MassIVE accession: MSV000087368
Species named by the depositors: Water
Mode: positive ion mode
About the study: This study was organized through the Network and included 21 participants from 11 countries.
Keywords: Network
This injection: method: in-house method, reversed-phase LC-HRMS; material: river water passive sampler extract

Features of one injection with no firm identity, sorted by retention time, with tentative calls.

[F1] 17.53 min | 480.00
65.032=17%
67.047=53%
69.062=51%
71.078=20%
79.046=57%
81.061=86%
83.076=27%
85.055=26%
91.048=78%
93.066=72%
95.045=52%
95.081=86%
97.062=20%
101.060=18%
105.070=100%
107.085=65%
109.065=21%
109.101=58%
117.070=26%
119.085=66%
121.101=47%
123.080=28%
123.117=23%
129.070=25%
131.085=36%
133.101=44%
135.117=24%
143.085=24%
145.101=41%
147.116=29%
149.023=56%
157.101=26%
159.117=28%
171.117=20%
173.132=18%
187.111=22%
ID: Likely metal adduct ion. This scan alone may not settle the call.

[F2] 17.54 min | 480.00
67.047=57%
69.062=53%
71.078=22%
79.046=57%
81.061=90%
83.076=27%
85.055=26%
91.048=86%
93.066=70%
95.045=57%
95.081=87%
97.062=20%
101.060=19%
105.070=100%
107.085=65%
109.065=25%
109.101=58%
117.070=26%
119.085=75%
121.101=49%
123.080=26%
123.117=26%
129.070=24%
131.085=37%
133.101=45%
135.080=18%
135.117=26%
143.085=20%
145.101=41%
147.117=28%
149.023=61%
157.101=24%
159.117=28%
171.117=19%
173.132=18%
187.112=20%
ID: Likely metal adduct ion. This scan alone may not settle the call.

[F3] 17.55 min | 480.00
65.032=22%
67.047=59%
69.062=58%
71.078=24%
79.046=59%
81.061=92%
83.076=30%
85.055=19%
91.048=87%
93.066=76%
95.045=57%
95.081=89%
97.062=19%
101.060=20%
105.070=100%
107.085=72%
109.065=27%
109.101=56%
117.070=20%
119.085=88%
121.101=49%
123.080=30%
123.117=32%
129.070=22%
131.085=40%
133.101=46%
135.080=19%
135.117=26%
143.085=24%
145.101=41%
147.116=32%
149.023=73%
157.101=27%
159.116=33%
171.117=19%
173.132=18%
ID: Likely metal adduct ion. This scan alone may not settle the call.

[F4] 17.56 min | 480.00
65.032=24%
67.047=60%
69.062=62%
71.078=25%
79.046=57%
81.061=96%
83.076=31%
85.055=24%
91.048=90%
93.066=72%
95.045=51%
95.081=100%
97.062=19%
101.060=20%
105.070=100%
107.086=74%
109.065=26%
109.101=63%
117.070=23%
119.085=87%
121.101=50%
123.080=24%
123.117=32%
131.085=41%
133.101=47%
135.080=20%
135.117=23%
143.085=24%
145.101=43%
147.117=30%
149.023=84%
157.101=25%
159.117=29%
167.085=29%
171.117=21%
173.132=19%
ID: Likely metal adduct ion. This scan alone may not settle the call.

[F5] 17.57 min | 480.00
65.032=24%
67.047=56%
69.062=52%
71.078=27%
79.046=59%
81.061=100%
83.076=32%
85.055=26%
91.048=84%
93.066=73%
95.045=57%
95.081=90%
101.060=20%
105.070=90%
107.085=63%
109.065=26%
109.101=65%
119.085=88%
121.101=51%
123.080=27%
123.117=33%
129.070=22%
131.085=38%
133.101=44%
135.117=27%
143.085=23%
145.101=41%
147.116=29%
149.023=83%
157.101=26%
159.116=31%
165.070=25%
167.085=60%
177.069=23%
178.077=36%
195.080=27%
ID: Likely metal adduct ion. This scan alone may not settle the call.

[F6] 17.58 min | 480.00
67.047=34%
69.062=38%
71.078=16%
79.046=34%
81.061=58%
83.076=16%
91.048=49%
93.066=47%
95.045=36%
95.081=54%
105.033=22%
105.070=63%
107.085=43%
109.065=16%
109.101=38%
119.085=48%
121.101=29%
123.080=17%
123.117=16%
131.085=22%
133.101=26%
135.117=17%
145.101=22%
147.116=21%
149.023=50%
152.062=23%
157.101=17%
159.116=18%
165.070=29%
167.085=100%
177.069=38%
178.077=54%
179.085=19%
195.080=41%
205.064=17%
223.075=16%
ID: Likely metal adduct ion. This scan alone may not settle the call.

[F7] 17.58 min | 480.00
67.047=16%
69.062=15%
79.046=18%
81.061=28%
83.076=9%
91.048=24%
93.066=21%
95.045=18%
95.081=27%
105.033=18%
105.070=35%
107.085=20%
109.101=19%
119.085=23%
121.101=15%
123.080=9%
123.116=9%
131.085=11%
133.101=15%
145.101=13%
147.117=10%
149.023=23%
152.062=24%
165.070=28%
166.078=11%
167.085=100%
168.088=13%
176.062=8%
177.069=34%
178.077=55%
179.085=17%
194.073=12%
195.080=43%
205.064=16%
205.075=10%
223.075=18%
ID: Likely metal adduct ion. This scan alone may not settle the call.

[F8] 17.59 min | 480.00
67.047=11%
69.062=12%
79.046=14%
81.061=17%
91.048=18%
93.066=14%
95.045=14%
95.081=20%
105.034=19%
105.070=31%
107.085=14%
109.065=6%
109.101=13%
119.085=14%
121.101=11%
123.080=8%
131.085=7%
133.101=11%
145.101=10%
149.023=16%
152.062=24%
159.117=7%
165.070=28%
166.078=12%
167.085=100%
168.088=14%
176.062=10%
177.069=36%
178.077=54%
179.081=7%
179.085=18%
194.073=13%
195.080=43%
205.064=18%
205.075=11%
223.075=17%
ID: Likely metal adduct ion.

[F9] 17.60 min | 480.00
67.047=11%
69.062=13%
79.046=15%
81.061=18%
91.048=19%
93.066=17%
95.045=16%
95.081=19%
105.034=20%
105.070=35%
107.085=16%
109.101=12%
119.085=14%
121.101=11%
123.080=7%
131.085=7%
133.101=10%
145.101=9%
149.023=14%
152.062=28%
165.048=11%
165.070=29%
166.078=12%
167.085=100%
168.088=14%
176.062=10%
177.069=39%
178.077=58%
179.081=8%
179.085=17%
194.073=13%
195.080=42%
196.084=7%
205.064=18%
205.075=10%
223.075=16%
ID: Likely metal adduct ion.

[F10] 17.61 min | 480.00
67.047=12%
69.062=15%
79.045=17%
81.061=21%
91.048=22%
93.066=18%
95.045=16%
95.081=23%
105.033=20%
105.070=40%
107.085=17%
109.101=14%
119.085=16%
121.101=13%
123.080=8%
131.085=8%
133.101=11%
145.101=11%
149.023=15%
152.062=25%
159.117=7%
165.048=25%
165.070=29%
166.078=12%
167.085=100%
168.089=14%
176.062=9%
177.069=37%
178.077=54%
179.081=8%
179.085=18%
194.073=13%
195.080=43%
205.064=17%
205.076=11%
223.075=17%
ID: Likely metal adduct ion. This scan alone may not settle the call.

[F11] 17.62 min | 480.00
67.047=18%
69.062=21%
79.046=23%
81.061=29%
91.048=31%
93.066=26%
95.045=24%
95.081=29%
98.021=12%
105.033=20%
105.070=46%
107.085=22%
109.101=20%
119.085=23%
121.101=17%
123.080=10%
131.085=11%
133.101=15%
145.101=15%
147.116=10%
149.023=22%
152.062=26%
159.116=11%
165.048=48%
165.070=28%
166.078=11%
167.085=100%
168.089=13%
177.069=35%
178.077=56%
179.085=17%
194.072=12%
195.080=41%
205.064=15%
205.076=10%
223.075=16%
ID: Likely metal adduct ion. This scan alone may not settle the call.

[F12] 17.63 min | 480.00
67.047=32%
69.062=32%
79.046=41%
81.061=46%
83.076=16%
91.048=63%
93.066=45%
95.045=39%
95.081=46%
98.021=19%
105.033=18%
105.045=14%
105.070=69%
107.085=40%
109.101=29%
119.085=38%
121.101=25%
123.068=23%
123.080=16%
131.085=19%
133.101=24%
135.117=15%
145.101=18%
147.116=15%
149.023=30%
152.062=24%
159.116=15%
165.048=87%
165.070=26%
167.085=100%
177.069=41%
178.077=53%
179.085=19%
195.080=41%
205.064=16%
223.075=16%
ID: Likely metal adduct ion. This scan alone may not settle the call.

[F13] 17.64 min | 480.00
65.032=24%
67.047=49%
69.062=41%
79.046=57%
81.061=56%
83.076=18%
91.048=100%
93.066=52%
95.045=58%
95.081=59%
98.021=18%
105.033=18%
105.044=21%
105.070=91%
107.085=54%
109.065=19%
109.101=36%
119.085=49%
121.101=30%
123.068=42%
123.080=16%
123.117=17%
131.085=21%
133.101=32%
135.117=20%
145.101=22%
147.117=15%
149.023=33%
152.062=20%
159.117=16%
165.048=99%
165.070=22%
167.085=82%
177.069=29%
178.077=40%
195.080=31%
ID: Likely metal adduct ion. This scan alone may not settle the call.

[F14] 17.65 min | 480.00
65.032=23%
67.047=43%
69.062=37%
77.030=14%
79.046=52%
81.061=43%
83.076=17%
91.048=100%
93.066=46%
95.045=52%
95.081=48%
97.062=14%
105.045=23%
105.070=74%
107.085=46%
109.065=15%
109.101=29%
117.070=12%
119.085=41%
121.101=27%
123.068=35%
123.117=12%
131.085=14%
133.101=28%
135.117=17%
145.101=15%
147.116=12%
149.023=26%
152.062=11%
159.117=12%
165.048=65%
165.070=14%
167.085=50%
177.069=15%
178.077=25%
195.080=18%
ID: Likely metal adduct ion. This scan alone may not settle the call.

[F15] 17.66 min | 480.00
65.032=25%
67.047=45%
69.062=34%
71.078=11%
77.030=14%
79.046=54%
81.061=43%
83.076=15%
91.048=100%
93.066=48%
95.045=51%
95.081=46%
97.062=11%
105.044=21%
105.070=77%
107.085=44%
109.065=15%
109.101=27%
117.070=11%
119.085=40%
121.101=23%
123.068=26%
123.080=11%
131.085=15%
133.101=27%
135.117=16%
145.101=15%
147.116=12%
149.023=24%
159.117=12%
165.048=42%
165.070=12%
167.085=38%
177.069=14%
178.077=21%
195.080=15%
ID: Likely metal adduct ion. This scan alone may not settle the call.

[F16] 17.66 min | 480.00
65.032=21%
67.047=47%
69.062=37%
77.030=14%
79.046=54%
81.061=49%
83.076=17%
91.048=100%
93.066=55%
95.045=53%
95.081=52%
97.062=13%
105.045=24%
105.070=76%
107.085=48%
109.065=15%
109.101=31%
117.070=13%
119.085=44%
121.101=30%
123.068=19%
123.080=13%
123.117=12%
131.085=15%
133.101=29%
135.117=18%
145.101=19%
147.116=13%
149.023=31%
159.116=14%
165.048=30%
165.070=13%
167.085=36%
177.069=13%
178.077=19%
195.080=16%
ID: Likely metal adduct ion. This scan alone may not settle the call.
